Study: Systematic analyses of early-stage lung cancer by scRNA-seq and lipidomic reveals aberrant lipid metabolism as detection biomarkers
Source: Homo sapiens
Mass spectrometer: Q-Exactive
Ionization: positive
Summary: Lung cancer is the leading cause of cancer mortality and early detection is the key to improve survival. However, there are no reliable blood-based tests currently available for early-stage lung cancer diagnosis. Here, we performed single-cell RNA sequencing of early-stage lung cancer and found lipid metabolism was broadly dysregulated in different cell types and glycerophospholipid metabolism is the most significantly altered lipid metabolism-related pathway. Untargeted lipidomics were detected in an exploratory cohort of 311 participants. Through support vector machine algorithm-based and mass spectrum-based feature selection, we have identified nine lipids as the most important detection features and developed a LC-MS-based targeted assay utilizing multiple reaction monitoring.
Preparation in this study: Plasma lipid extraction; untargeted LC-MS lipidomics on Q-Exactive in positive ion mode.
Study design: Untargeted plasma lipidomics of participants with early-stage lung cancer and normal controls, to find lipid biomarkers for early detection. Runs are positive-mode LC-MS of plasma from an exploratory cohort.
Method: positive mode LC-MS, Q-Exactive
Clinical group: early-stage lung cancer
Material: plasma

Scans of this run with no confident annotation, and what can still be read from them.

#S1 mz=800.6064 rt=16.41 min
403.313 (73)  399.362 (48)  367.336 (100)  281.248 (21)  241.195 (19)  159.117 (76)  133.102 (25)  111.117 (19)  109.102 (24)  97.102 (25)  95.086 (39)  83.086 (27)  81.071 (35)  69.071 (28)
Small ions: 159.117 C12H15+, 133.102 C10H13+, 111.117 C8H15+, 109.102 C8H13+, 97.102 C7H13+, 95.086 C7H11+, 83.086 C6H11+, 81.071 C6H9+, 69.071 C5H9+.

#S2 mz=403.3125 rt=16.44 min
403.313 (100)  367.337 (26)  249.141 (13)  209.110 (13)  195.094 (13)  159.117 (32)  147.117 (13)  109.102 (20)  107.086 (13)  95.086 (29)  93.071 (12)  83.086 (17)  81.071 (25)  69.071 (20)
Losses from the precursor: HCl to 367.337. Small ions: 159.117 C12H15+, 147.117 C11H15+, 109.102 C8H13+, 107.086 C8H11+, 95.086 C7H11+, 93.071 C7H9+, 83.086 C6H11+, 81.071 C6H9+, 69.071 C5H9+.

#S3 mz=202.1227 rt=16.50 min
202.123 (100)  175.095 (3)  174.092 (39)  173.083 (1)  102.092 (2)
[M+H]+ of C13H15NO; best candidate, uncertain: 6-ethoxy-2,4-dimethylquinoline, CCOc1ccc2nc(C)cc(C)c2c1. (p = 0.66).
Structure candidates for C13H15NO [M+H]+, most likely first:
66% 6-ethoxy-2,4-dimethylquinoline, CCOc1ccc2nc(C)cc(C)c2c1
34% none of these
Peak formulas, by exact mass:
102.092: C5H12NO+ (C8H4 lost)
174.092: C11H12NO+ (C2H4 lost)
202.123: C13H16NO+ (precursor)

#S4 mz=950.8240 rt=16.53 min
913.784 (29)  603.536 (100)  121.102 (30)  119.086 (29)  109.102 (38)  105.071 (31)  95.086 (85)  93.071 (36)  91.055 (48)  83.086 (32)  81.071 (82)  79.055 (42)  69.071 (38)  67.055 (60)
Best ion formula, uncertain: C61H108NO6+.
Peak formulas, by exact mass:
67.055: C5H7+
69.071: C5H9+
79.055: C6H7+
81.071: C6H9+
83.086: C6H11+
91.055: C7H7+
93.071: C7H9+
95.086: C7H11+
105.071: C8H9+
109.102: C8H13+
119.086: C9H11+
121.102: C9H13+
603.536: C39H71O4+

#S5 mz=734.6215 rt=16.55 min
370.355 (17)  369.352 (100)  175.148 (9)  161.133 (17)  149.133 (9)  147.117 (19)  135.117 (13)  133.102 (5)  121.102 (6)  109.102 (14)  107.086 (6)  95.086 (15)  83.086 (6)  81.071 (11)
Small ions: 161.133 C12H17+, 149.133 C11H17+, 147.117 C11H15+, 135.117 C10H15+, 133.102 C10H13+, 121.102 C9H13+, 109.102 C8H13+, 107.086 C8H11+, 95.086 C7H11+, 83.086 C6H11+, 81.071 C6H9+.

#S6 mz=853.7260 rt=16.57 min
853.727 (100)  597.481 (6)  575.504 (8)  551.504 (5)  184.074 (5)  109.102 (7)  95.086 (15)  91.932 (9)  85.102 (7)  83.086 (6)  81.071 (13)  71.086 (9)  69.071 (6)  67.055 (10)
Small ions: 109.102 C8H13+, 95.086 C7H11+, 85.102 C6H13+, 83.086 C6H11+, 81.071 C6H9+, 71.086 C5H11+, 69.071 C5H9+, 67.055 C5H7+.

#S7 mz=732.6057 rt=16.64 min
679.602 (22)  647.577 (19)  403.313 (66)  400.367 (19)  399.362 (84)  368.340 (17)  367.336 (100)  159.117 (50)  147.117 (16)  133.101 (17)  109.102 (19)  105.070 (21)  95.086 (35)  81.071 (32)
Small ions: 159.117 C12H15+, 133.101 C10H13+, 109.102 C8H13+, 105.070 C8H9+, 95.086 C7H11+, 81.071 C6H9+.

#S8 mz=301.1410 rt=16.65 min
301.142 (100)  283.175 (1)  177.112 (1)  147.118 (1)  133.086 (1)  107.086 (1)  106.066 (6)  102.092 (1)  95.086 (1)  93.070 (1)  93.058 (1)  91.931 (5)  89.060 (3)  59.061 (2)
Best ion formula, uncertain: C16H22NaO4+. A better scan would help confirm this.

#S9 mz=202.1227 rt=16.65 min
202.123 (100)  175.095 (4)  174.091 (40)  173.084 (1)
[M+H]+ of C13H15NO; best candidate, uncertain: 6-ethoxy-2,4-dimethylquinoline, CCOc1ccc2nc(C)cc(C)c2c1. (p = 0.66).
Structure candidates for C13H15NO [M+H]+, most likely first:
66% 6-ethoxy-2,4-dimethylquinoline, CCOc1ccc2nc(C)cc(C)c2c1
34% none of these
Peak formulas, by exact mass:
174.091: C11H12NO+ (C2H4 lost)
202.123: C13H16NO+ (precursor)

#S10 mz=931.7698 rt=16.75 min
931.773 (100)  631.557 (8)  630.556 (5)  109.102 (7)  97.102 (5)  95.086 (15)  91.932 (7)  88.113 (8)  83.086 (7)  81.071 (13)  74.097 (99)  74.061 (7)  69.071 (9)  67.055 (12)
Best ion formula, uncertain: C59H104NaO6+.

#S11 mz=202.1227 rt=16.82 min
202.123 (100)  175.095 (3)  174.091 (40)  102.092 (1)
[M+H]+ of C13H15NO; best candidate, uncertain: 6-ethoxy-2,4-dimethylquinoline, CCOc1ccc2nc(C)cc(C)c2c1. (p = 0.66).
Structure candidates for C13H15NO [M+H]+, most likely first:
66% 6-ethoxy-2,4-dimethylquinoline, CCOc1ccc2nc(C)cc(C)c2c1
34% none of these
Peak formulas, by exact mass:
174.091: C11H12NO+ (C2H4 lost)
202.123: C13H16NO+ (precursor)

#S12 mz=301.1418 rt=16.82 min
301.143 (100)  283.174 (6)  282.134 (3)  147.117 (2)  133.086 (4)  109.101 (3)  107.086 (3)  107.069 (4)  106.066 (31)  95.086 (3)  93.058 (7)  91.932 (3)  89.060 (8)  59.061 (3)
Best ion formula, uncertain: C16H22NaO4+. A better scan would help confirm this.

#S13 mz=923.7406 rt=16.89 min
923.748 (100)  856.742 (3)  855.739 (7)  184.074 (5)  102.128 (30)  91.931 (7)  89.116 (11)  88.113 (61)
Best ion formula, uncertain: C57H104KO6+. Another ion of the same compound would help confirm this. Some main peaks are unassigned, so the spectrum may be mixed.

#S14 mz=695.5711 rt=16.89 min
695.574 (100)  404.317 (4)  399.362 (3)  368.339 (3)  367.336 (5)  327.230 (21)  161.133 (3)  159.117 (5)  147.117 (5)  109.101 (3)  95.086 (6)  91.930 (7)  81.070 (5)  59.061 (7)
Tentatively the lipid CE 20:4 (C47H76O2, [M+Na]+). (p = 0.62).
Peak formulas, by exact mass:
81.070: C6H9+
95.086: C7H11+
109.101: C8H13+
147.117: C11H15+
159.117: C12H15+
161.133: C12H17+
327.230: C20H32NaO2+
695.574: C47H76NaO2+ (precursor)

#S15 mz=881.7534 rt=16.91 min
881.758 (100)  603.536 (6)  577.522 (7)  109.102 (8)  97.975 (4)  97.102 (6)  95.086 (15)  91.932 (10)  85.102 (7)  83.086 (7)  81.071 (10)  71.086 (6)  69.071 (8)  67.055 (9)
C55H102NaO6+; most likely C55H102O6 as [M+Na]+. No structure assigned. (p = 0.72).
Peak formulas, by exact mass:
67.055: C5H7+
69.071: C5H9+
71.086: C5H11+
81.071: C6H9+
83.086: C6H11+
85.102: C6H13+
95.086: C7H11+
97.102: C7H13+
109.102: C8H13+
881.758: C55H102NaO6+ (precursor)

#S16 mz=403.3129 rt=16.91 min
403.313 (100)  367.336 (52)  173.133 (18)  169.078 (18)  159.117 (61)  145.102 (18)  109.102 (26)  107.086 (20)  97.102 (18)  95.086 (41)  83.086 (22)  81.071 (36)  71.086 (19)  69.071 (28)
Tentative formulas, best first: C27H44Cl+ 0.09. Losses from the precursor: HCl to 367.336. Small ions: 159.117 C12H15+, 145.102 C11H13+, 109.102 C8H13+, 107.086 C8H11+, 97.102 C7H13+, 95.086 C7H11+, 83.086 C6H11+, 81.071 C6H9+, 71.086 C5H11+, 69.071 C5H9+.

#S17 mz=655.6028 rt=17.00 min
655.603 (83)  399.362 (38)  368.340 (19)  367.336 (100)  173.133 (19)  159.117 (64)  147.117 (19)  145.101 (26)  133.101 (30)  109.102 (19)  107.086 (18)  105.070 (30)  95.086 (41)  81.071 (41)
C44H79O3+; most likely C44H78O3 as [M+H]+. No structure assigned. (p = 0.88).
Peak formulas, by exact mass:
81.071: C6H9+
95.086: C7H11+
105.070: C8H9+
107.086: C8H11+
109.102: C8H13+
133.101: C10H13+
145.101: C11H13+
147.117: C11H15+
159.117: C12H15+
173.133: C13H17+
367.336: C27H43+
399.362: C28H47O+
655.603: C44H79O3+ (precursor)

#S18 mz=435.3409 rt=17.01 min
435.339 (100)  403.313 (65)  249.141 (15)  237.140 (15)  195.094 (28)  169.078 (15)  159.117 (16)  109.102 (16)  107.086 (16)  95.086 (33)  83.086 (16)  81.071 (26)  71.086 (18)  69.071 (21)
Small ions: 109.102 C8H13+, 107.086 C8H11+, 95.086 C7H11+, 83.086 C6H11+, 81.071 C6H9+, 71.086 C5H11+, 69.071 C5H9+.

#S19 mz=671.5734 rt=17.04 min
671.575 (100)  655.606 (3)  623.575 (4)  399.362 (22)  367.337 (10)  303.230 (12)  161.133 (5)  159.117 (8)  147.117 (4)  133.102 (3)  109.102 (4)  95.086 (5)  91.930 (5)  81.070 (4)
C45H76NaO2+; most likely C45H76O2 as [M+Na]+. No structure assigned. Likely class: Steroids and steroid derivatives. (p = 0.91).
Peak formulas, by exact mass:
81.070: C6H9+
95.086: C7H11+
109.102: C8H13+
133.102: C10H13+
147.117: C11H15+
159.117: C12H15+
161.133: C12H17+
303.230: C18H32NaO2+
671.575: C45H76NaO2+ (precursor)

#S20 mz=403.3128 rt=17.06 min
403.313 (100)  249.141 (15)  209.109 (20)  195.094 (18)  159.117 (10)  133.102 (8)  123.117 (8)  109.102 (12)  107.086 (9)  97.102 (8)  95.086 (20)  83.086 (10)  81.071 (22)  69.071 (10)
Tentative formulas, best first: C28H39N2+ 0.09; C27H44Cl+ 0.09. Small ions: 159.117 C12H15+, 133.102 C10H13+, 123.117 C9H15+, 109.102 C8H13+, 107.086 C8H11+, 97.102 C7H13+, 95.086 C7H11+, 83.086 C6H11+, 81.071 C6H9+, 69.071 C5H9+.

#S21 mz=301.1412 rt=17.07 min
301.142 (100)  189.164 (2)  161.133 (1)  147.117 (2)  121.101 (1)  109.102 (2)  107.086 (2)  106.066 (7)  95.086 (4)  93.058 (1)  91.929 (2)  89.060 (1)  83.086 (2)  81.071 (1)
Best ion formula, uncertain: C16H22NaO4+. A better scan would help confirm this. (p = 0.74).
Peak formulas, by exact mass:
81.071: C6H9+
83.086: C6H11+
95.086: C7H11+
107.086: C8H11+ (C8H11NaO4 lost)
109.102: C8H13+ (C8H9NaO4 lost)
121.101: C9H13+ (C7H9NaO4 lost)
147.117: C11H15+ (C5H7NaO4 lost)
161.133: C12H17+ (C4H5NaO4 lost)
189.164: C14H21+ (C2HNaO4 lost)
301.142: C16H22NaO4+ (precursor)

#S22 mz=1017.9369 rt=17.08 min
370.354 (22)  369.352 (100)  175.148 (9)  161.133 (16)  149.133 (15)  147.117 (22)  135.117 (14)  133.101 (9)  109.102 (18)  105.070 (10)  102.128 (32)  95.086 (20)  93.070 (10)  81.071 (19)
Small ions: 161.133 C12H17+, 149.133 C11H17+, 147.117 C11H15+, 135.117 C10H15+, 133.101 C10H13+, 109.102 C8H13+, 105.070 C8H9+, 102.128 C6H16N+, 95.086 C7H11+, 93.070 C7H9+, 81.071 C6H9+.

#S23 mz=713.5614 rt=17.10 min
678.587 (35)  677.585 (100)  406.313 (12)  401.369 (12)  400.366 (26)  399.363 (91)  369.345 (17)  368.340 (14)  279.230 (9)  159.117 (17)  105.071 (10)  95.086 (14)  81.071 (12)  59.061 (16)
Best ion formula, uncertain: C47H78KO2+. Another ion of the same compound would help confirm this. Some main peaks are unassigned, so the spectrum may be mixed.

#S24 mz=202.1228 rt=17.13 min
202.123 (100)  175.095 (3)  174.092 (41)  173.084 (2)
[M+H]+ of C13H15NO; best candidate, uncertain: 6-ethoxy-2,4-dimethylquinoline, CCOc1ccc2nc(C)cc(C)c2c1. (p = 0.67).
Structure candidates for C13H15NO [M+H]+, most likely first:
67% 6-ethoxy-2,4-dimethylquinoline, CCOc1ccc2nc(C)cc(C)c2c1
33% none of these
Peak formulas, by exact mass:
174.092: C11H12NO+ (C2H4 lost)
202.123: C13H16NO+ (precursor)

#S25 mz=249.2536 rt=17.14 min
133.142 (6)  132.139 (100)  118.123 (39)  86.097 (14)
Small ions: 132.139 C7H18NO+, 118.123 C6H16NO+.

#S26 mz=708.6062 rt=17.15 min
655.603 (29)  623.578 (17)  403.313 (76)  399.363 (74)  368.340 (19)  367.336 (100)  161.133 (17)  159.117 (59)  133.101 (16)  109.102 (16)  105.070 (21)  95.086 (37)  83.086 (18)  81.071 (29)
Best ion formula, uncertain: C44H83ClNO3+. (p = 0.86).
Peak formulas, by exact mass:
81.071: C6H9+
83.086: C6H11+
95.086: C7H11+
105.070: C8H9+
109.102: C8H13+
133.101: C10H13+
159.117: C12H15+
161.133: C12H17+
367.336: C27H43+

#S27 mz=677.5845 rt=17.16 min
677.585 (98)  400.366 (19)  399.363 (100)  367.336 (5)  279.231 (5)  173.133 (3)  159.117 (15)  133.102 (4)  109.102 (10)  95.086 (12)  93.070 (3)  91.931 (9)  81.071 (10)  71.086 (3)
Best ion formula, uncertain: C44H78NaO3+. (p = 0.64).
Peak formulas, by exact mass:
81.071: C6H9+
95.086: C7H11+
109.102: C8H13+
159.117: C12H15+
279.231: C16H32NaO2+
677.585: C44H78NaO3+ (precursor)

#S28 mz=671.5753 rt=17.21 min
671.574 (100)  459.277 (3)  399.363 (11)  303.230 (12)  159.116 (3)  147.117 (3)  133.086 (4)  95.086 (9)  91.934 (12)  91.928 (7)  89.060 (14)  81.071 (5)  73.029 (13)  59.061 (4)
Tentatively the lipid CE 18:2 (C45H76O2, [M+Na]+). A better scan would help confirm this. (p = 0.65).
Peak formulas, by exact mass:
73.029: C3H5O2+
81.071: C6H9+
95.086: C7H11+
147.117: C11H15+
303.230: C18H32NaO2+
671.574: C45H76NaO2+ (precursor)

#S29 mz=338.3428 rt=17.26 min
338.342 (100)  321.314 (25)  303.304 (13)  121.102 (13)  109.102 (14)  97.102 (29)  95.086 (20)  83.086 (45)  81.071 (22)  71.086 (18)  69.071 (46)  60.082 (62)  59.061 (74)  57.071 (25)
C22H44NO+; most likely C22H43NO as [M+H]+. No structure assigned. (p = 0.81).
Peak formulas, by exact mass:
57.071: C4H9+
60.082: C3H10N+
69.071: C5H9+
71.086: C5H11+
81.071: C6H9+
83.086: C6H11+
95.086: C7H11+
97.102: C7H13+
109.102: C8H13+
121.102: C9H13+
303.304: C22H39+ (H2O + NH3 lost)
321.314: C22H41O+ (NH3 lost)
338.342: C22H44NO+ (precursor)
